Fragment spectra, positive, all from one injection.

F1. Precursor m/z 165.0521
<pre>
mz:107.0483 int:3 <C7H7O+ (loss of H3NaO2)>
mz:121.0242 int:14 <C5H6NaO2+ (loss of C2H4O)>
mz:145.0149 int:3
mz:147.1198 int:5
mz:165.0515 int:100 <C7H10NaO3+ (precursor)>
</pre>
Best ion formula, uncertain: C7H10NaO3+. (p = 0.63). It comes off at 3.7 min.

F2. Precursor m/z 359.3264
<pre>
mz:149.0562 int:9
mz:240.2307 int:100 <C15H30NO+>
mz:241.2342 int:15
mz:359.3271 int:50 <C20H43N2O3+ (precursor)>
</pre>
Likely CCCCCCCCCCCC(=O)NCCC[N+](C)(C)CC(O)CO or a close isomer (C20H43N2O3, [M]+). (p = 0.73). It comes off at 3.6 min.
Candidates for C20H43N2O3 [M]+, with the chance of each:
- CCCCCCCCCCCC(=O)NCCC[N+](C)(C)CC(O)CO: 0.73
- none of these: 0.27

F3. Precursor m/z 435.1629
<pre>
mz:125.0922 int:4 <C6H14NaO+>
mz:171.0992 int:5
mz:189.1102 int:4 <C9H17O4+>
mz:227.1262 int:26
mz:228.1314 int:4
mz:235.1314 int:2
mz:245.1373 int:17
mz:377.1552 int:4
mz:397.2232 int:9
mz:398.2245 int:3
mz:415.2320 int:25
mz:416.2383 int:6
mz:433.2550 int:3
mz:435.1627 int:100 <C20H28NaO9+ (precursor)>
</pre>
Best ion formula, uncertain: C20H28NaO9+. This scan alone may not settle the call. (p = 0.74). It comes off at 3.5 min.

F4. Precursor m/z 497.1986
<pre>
mz:89.0538 int:4
mz:175.1081 int:4 <C10H16NaO+>
mz:259.0917 int:35 <C13H16NaO4+>
mz:260.0929 int:8
mz:261.1088 int:69
mz:262.1115 int:9
mz:351.2214 int:5
mz:377.1602 int:18 <C20H25O7+>
mz:437.1742 int:20 <C20H30NaO9+ (loss of C2H4O2)>
mz:438.1857 int:7
mz:495.1771 int:7
mz:495.2927 int:4
mz:495.3341 int:5
mz:497.1982 int:100 <C22H34NaO11+ (precursor)>
</pre>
Best ion formula, uncertain: C22H34NaO11+. This scan alone may not settle the call. (p = 0.72). It comes off at 3.5 min.

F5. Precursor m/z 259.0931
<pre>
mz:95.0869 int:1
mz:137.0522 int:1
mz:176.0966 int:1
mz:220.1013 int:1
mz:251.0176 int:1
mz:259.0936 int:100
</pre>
Ion formula C13H16NaO4+; adduct and structure open. This ion alone may not settle the call. It comes off at 3.5 min.

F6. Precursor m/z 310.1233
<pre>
mz:100.0172 int:29
mz:116.0118 int:27
mz:118.0266 int:28 <C7H4NO+>
mz:166.9534 int:100
mz:167.9539 int:6
mz:184.9650 int:5
mz:197.9927 int:9
mz:223.0158 int:22 <C7H12O4PS+ (loss of C5H13N)>
mz:254.0608 int:23 <C8H17NO4PS+ (loss of C4H8)>
mz:275.2022 int:7
mz:279.0782 int:8 <C11H20O4PS+ (loss of CH5N)>
mz:291.1931 int:5
mz:293.2105 int:9
mz:310.1230 int:29 <C12H25NO4PS+ (precursor)>
</pre>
Ion C12H25NO4PS+, likely [M+H]+ of C12H24NO4PS; structure open. (p = 0.82). It comes off at 3.6 min.

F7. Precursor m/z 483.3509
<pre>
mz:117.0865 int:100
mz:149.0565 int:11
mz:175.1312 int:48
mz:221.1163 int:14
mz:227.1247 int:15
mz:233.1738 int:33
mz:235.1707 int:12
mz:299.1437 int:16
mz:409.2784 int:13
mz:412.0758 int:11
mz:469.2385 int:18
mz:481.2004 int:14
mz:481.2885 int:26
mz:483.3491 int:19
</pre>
Best ion formula, uncertain: C24H51O9+. It comes off at 3.6 min.

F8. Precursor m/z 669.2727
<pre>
mz:227.1402 int:3
mz:337.1050 int:36
mz:338.1081 int:8
mz:353.1002 int:45
mz:354.1035 int:11
mz:489.2086 int:5 <C24H34NaO9+>
mz:549.2318 int:8
mz:550.2411 int:3
mz:609.2546 int:16
mz:610.2526 int:9
mz:611.2581 int:3
mz:667.3331 int:4
mz:667.4041 int:2
mz:669.2729 int:100 <C30H46NaO15+ (precursor)>
</pre>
Best ion formula, uncertain: C30H46NaO15+. (p = 0.69). It comes off at 3.7 min.

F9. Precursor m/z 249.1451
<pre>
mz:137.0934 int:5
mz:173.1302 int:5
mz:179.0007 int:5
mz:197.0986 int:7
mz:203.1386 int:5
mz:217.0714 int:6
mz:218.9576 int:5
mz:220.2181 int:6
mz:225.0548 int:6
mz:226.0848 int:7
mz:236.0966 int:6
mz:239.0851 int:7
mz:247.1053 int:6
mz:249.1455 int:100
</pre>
Ion formula C13H22NaO3+; adduct and structure open. This ion alone may not settle the call. It comes off at 3.5 min.

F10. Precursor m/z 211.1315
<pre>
mz:81.0290 int:7
mz:81.0657 int:6
mz:83.0398 int:6
mz:99.0796 int:5 <C6H11O+>
mz:105.0269 int:17
mz:121.1055 int:7
mz:149.0579 int:100 <C9H9O2+ (loss of C3H10O)>
mz:150.0583 int:11
mz:157.0938 int:8
mz:165.1380 int:12
mz:175.1124 int:14 <C12H15O+ (loss of 2 H2O)>
mz:175.1429 int:7
mz:193.1215 int:34 <C12H17O2+ (loss of H2O)>
mz:211.1298 int:75 <C12H19O3+ (precursor)>
</pre>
Best ion formula, uncertain: C12H19O3+. (p = 0.57). It comes off at 3.5 min.

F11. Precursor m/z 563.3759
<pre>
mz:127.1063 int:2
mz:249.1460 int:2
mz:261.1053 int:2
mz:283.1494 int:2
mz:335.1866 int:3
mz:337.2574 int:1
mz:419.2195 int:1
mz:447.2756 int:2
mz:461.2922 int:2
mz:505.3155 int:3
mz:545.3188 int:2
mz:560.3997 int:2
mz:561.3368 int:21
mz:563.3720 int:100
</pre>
Best ion formula, uncertain: C27H56NaO10+. This ion alone may not settle the call. It comes off at 3.8 min.

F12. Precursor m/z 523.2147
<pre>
mz:201.1274 int:4 <C14H17O+>
mz:255.1934 int:2
mz:271.1833 int:2
mz:303.0965 int:2
mz:343.1548 int:3 <C13H27O10+>
mz:355.1701 int:2
mz:403.1722 int:5
mz:418.2288 int:2
mz:463.1926 int:15 <C22H32NaO9+ (loss of C2H4O2)>
mz:464.2014 int:6
mz:520.2975 int:3
mz:520.3267 int:4
mz:521.3361 int:15
mz:523.2145 int:100 <C24H36NaO11+ (precursor)>
</pre>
Best ion formula, uncertain: C24H36NaO11+. (p = 0.57). It comes off at 3.6 min.

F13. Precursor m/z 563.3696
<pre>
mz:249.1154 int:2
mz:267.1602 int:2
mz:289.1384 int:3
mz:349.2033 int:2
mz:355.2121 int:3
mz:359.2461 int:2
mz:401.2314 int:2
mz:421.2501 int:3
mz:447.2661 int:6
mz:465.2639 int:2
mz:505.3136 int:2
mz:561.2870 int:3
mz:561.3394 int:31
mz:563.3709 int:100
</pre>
Best ion formula, uncertain: C27H56NaO10+. This ion alone may not settle the call. It comes off at 3.8 min.

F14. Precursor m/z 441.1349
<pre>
mz:139.1093 int:43
mz:156.0089 int:24
mz:157.0096 int:5
mz:233.0776 int:13
mz:268.1209 int:34
mz:269.1253 int:9
mz:270.1129 int:5
mz:285.0207 int:100 <C10H10ClN4O2S+>
mz:286.0242 int:9
mz:287.0164 int:33
mz:423.1258 int:64 <C19H24ClN4O3S+ (loss of H2O)>
mz:424.1235 int:14
mz:425.1246 int:30
mz:439.2245 int:7
</pre>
Best ion formula, uncertain: C19H26ClN4O4S+. (p = 0.61). It comes off at 3.5 min.

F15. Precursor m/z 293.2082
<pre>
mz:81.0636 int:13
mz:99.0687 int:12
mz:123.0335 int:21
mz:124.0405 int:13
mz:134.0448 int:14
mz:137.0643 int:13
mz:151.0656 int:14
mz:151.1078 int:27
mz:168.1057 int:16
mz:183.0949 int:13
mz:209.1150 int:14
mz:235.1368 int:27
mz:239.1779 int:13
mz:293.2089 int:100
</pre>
Best ion formula, uncertain: C18H29O3+. This scan alone may not settle the call. It comes off at 3.6 min.

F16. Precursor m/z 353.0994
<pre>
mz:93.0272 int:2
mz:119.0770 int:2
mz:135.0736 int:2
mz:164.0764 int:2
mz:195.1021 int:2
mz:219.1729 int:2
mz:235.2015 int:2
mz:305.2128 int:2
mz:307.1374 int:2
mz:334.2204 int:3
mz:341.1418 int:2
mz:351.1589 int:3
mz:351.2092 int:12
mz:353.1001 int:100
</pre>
Best ion formula, uncertain: C18H18NaO6+. This ion alone may not settle the call. It comes off at 3.7 min.

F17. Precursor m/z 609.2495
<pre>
mz:227.1413 int:5
mz:337.1042 int:15
mz:365.1387 int:3
mz:367.1806 int:3
mz:429.1874 int:3 <C22H30NaO7+>
mz:489.2138 int:4 <C26H33O9+>
mz:507.3005 int:2
mz:549.2322 int:13
mz:550.2364 int:4
mz:606.3936 int:2
mz:607.3044 int:4
mz:607.3376 int:5
mz:607.4072 int:2
mz:609.2524 int:100 <C28H42NaO13+ (precursor)>
</pre>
Ion C28H42NaO13+, likely [M+Na]+ of C28H42O13; structure open. This scan alone may not settle the call. (p = 0.90). It comes off at 3.7 min.

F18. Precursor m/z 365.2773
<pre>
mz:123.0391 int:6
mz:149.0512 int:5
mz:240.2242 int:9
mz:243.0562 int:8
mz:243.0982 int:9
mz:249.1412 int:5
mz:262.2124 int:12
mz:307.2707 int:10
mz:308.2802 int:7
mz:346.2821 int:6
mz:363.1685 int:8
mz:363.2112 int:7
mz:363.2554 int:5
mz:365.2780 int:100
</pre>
Best ion formula, uncertain: C19H38N2NaO3+. This scan alone may not settle the call. It comes off at 3.7 min.

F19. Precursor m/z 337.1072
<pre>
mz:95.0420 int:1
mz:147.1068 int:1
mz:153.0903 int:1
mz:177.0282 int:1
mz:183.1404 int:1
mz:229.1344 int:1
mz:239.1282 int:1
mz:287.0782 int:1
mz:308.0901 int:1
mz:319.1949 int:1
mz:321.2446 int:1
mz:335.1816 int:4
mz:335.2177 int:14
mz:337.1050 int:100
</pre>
Best ion formula, uncertain: C18H18NaO5+. This ion alone may not settle the call. It comes off at 3.5 min.

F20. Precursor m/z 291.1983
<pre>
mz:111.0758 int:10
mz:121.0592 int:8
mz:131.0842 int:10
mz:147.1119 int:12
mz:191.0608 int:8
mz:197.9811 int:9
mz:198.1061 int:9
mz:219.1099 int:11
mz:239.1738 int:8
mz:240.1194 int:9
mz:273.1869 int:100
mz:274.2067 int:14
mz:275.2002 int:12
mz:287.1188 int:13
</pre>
Ranked ion formulas (unconfirmed): C15H31O3S+, score 0.13. Mass differences fit H2O to 273.1869. It comes off at 3.7 min.

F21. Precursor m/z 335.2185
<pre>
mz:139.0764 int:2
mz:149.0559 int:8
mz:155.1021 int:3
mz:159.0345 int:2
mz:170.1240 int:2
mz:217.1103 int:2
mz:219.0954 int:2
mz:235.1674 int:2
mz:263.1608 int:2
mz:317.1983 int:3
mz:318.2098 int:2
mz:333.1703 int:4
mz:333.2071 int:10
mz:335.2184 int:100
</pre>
Best ion formula, uncertain: C20H31O4+. This scan alone may not settle the call. It comes off at 3.7 min.

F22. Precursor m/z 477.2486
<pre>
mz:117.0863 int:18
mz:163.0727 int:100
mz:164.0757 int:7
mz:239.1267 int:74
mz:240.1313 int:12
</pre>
Best ion formula, uncertain: C26H37O8+. This scan alone may not settle the call. Much of the strong signal is not assigned to this ion. It comes off at 3.4 min.

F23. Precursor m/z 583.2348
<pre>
mz:143.0806 int:4
mz:201.1261 int:3
mz:403.1782 int:4 <C15H31O12+>
mz:463.1927 int:14
mz:464.1966 int:5
mz:523.2123 int:20 <C24H36NaO11+ (loss of C2H4O2)>
mz:524.2233 int:5
mz:580.3523 int:8
mz:581.2432 int:3
mz:581.2801 int:3
mz:581.3230 int:5
mz:581.3677 int:9
mz:581.4078 int:3
mz:583.2352 int:100 <C26H40NaO13+ (precursor)>
</pre>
Best ion formula, uncertain: C26H40NaO13+. (p = 0.59). It comes off at 3.6 min.

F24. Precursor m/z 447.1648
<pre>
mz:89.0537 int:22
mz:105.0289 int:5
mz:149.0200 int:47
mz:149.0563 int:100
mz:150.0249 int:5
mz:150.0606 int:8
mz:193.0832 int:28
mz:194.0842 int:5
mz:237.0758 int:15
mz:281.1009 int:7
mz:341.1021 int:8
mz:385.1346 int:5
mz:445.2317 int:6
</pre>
Best ion formula, uncertain: C23H27O9+. This scan alone may not settle the call. Much of the strong signal is not assigned to this ion. It comes off at 3.7 min.

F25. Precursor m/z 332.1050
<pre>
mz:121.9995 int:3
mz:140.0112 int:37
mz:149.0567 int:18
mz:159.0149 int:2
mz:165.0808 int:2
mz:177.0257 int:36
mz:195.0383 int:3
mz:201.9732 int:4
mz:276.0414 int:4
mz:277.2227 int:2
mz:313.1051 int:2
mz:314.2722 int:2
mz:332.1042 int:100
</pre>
Best ion formula, uncertain: C12H24NNaO4PS+. This ion alone may not settle the call. It comes off at 3.6 min.

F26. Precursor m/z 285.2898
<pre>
mz:183.1719 int:4 <C12H23O+>
mz:240.2313 int:68 <C15H30NO+ (loss of C2H7N)>
mz:241.2369 int:13
mz:285.2898 int:100 <C17H37N2O+ (precursor)>
</pre>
[M+H]+ of C17H36N2O; a weak lead is N-[3-(Dimethylamino)propyl]dodecanamide, CCCCCCCCCCCC(=O)NCCCN(C)C or something close to it. This scan alone may not settle the call. (p = 0.55). It comes off at 3.8 min.
Candidates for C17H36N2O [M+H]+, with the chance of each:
- N-[3-(Dimethylamino)propyl]dodecanamide, CCCCCCCCCCCC(=O)NCCCN(C)C: 0.55
- N-[2-(dimethylamino)ethyl]tridecanamide, CCCCCCCCCCCCC(=O)NCCN(C)C: 0.11
- N-[3-(ethylamino)propyl]dodecanamide, CCCCCCCCCCCC(=O)NCCCNCC: 0.05
- none of these: 0.29

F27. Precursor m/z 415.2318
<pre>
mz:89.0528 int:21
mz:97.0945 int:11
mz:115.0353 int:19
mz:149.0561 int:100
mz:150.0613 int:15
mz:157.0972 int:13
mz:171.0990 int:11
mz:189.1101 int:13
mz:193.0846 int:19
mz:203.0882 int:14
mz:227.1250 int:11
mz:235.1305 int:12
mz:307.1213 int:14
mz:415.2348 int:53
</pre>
Ion formula C21H35O8+; adduct and structure open. This scan alone may not settle the call. Much of the strong signal is not assigned to this ion. It comes off at 3.4 min.

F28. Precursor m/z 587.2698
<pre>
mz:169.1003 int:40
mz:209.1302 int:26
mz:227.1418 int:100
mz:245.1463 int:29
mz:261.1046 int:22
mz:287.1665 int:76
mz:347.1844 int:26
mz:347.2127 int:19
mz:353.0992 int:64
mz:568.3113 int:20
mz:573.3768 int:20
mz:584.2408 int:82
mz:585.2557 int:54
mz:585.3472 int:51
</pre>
Best ion formula, uncertain: C28H43O13+. This ion alone may not settle the call. It comes off at 3.7 min.

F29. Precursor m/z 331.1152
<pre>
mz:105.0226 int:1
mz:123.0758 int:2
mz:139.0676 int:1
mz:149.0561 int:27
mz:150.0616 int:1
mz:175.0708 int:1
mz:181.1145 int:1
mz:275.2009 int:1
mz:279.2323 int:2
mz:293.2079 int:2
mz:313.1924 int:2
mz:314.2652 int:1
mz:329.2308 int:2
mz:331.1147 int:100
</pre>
Best ion formula, uncertain: C18H19O6+. This scan alone may not settle the call. It comes off at 3.5 min.

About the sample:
Sample origin: Homo sapiens
MS platform: maXis
Clinical group: healthy
Material: skin
Title: DrugMetabolism
